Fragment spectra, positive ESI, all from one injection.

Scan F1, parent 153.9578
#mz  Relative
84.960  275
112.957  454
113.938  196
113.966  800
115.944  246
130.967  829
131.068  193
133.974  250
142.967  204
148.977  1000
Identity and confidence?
Likely inorganic or metal-containing ion. tR 826 s.

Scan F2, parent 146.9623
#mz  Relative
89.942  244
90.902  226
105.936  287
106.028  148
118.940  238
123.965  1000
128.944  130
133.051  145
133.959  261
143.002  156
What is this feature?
Likely inorganic or metal-containing ion. tR 826 s.

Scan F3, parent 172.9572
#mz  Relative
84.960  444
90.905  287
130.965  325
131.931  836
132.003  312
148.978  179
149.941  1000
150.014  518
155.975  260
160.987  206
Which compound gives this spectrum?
Likely inorganic or metal-containing ion. tR 826 s.

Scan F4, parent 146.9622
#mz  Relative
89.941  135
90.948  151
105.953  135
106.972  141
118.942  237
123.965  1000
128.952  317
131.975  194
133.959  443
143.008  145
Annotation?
Likely inorganic or metal-containing ion. tR 827 s.

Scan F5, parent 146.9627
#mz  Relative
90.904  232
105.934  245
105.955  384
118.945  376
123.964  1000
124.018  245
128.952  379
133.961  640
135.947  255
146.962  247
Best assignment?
Likely inorganic or metal-containing ion. tR 828 s.

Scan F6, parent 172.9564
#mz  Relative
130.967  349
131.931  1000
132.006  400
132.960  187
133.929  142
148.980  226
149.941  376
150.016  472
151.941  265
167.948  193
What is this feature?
Likely inorganic or metal-containing ion. tR 830 s.

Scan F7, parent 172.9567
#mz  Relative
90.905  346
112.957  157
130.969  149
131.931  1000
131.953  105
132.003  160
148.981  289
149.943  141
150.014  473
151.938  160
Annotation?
Likely inorganic or metal-containing ion. tR 831 s.

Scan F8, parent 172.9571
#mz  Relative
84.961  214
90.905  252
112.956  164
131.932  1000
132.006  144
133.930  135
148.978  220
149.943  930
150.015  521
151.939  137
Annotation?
Likely inorganic or metal-containing ion. tR 832 s.

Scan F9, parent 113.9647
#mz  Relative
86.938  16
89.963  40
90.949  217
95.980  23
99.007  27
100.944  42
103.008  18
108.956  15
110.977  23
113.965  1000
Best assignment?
Likely iron adduct ion: FeC2H4NO+. This scan alone may not settle the call. tR 835 s.

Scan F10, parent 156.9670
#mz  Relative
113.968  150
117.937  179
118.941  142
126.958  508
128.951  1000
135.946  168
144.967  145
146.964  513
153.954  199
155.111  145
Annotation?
Likely inorganic or metal-containing ion. tR 836 s.

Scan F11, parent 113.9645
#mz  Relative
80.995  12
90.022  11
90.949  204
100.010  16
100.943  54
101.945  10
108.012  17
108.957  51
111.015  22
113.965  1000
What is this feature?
Likely iron adduct ion: FeC2H4NO+. tR 837 s.

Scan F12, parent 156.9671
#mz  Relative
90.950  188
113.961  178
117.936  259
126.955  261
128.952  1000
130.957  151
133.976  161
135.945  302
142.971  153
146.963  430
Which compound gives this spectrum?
Likely inorganic or metal-containing ion. tR 837 s.

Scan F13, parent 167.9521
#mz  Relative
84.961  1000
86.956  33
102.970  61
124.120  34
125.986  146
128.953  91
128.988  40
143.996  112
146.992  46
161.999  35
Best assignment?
Likely inorganic or metal-containing ion. This scan alone may not settle the call. tR 838 s.

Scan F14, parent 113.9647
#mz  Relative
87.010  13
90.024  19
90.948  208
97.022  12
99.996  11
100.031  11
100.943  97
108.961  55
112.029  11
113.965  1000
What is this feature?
Likely iron adduct ion: FeC2H4NO+. tR 838 s.

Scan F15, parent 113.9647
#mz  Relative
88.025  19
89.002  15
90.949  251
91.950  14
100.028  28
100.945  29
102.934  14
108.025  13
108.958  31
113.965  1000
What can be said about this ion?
Likely iron adduct ion: FeC2H4NO+. This scan alone may not settle the call. tR 840 s.

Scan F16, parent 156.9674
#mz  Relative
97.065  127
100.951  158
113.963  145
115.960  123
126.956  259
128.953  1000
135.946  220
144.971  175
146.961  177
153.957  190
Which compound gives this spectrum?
Likely inorganic or metal-containing ion. tR 841 s.

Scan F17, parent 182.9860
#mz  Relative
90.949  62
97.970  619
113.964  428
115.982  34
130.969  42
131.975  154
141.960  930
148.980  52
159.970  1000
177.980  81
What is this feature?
Likely inorganic or metal-containing ion. tR 842 s.

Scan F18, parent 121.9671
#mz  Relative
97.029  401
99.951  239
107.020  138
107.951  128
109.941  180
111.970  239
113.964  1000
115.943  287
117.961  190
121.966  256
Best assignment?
Likely inorganic or metal-containing ion. This scan alone may not settle the call. tR 842 s.

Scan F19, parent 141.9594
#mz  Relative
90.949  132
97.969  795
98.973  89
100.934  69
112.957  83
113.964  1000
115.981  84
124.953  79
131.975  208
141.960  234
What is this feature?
Likely inorganic or metal-containing ion. tR 843 s.

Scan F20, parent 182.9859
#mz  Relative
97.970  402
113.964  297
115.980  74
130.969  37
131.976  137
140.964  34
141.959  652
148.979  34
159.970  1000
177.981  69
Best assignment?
Likely inorganic or metal-containing ion. tR 843 s.

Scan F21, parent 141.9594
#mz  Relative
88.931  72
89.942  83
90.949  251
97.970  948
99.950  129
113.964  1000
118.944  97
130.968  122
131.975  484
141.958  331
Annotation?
Likely inorganic or metal-containing ion. tR 843 s.

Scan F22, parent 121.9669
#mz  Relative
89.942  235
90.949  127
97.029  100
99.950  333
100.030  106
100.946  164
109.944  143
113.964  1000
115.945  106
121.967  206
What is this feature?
Likely inorganic or metal-containing ion. tR 844 s.

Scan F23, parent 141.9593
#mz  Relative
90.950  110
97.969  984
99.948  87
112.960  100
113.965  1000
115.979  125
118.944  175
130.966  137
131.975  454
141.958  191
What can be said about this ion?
Likely inorganic or metal-containing ion. tR 845 s.

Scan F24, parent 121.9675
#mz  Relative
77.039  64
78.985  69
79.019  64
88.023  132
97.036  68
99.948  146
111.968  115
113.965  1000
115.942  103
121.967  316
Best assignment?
Likely inorganic or metal-containing ion. tR 845 s.

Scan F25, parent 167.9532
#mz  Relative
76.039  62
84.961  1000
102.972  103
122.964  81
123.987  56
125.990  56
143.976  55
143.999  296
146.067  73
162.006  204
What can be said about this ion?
Likely inorganic or metal-containing ion. tR 845 s.

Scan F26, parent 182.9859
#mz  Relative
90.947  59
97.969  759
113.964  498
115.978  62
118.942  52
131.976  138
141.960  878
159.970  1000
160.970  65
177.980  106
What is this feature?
Likely inorganic or metal-containing ion. tR 845 s.

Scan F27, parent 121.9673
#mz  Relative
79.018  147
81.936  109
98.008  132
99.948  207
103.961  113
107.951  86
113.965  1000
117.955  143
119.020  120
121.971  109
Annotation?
Likely inorganic or metal-containing ion. tR 846 s.

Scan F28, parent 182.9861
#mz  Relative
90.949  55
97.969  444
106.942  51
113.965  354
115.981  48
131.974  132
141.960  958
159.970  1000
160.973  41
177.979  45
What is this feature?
Likely inorganic or metal-containing ion. tR 846 s.

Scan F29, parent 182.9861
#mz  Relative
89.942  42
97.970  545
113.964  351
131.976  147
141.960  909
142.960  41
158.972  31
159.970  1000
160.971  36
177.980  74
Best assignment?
Likely inorganic or metal-containing ion. tR 847 s.

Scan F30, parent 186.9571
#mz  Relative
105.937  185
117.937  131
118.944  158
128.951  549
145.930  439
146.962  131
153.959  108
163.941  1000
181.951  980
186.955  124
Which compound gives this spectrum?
Likely inorganic or metal-containing ion. tR 848 s.

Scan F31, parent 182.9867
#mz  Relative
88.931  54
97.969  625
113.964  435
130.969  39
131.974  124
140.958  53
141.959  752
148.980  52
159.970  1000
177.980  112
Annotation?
Likely inorganic or metal-containing ion. tR 848 s.

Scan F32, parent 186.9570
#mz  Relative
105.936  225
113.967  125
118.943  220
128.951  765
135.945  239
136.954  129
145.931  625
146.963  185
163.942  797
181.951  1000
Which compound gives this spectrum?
Likely inorganic or metal-containing ion. tR 850 s.

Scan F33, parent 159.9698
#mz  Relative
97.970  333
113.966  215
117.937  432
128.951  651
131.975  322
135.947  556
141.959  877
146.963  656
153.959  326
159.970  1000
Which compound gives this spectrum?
Likely inorganic or metal-containing ion. tR 855 s.

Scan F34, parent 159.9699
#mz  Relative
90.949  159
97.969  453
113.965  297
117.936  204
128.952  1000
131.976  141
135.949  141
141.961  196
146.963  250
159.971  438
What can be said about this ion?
Likely inorganic or metal-containing ion. tR 856 s.

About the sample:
MS platform: maXis 4G
Sample metadata: run type: blank
Project: GF vs SPF murine portal peripheral blood
Tags: blood, mouse, bile acids, portal, peripheral, SPF
Accession: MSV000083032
